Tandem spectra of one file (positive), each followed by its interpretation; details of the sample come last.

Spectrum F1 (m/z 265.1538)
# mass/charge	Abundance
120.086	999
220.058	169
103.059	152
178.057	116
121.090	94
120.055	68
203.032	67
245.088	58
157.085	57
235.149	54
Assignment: The ion is C14H21N2O3+. Some main peaks are unassigned, so the spectrum may be mixed. RT 1.6 min.

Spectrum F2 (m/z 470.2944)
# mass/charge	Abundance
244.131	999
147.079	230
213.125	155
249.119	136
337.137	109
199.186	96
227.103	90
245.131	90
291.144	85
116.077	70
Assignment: Best ion formula, uncertain: C21H44NO10+. This spectrum alone may not be enough to confirm it. Confidence 0.62. RT 2.2 min.

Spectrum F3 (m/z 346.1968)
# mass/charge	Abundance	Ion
187.109	999	C8H15N2O3+
201.126	267	C12H15N3+•
142.090	204
198.080	175	C12H10N2O+•
167.076	130
124.080	114
215.105	112	C9H15N2O4+
133.065	103	C9H9O+
212.086	99
246.152	94
Assignment: Ion C15H28N3O6+, likely [M+H]+ of C15H27N3O6; structure open. A better scan would help confirm this. Confidence 0.76. RT 2.4 min.
Candidates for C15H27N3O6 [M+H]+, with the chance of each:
Leu-Asp-Val, CC(C)CC(N)C(=O)NC(CC(=O)O)C(=O)NC(C(=O)O)C(C)C: 0.23
Asp-Ile-Val, CCC(C)C(NC(=O)C(N)CC(=O)O)C(=O)NC(C(=O)O)C(C)C: 0.05
Asp-Leu-Val, CC(C)CC(NC(=O)C(N)CC(=O)O)C(=O)NC(C(=O)O)C(C)C: 0.05
Asp-Val-Leu, CC(C)CC(NC(=O)C(NC(=O)C(N)CC(=O)O)C(C)C)C(=O)O: 0.03
Asp-Val-Ile, CCC(C)C(NC(=O)C(NC(=O)C(N)CC(=O)O)C(C)C)C(=O)O: 0.03
not listed: 0.61

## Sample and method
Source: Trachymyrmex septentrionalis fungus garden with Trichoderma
Acquired on: impact
Extract: dichloromethane-methanol 2:1
Material: fungus garden
Treatment: Trichoderma sp. JKS1879
Data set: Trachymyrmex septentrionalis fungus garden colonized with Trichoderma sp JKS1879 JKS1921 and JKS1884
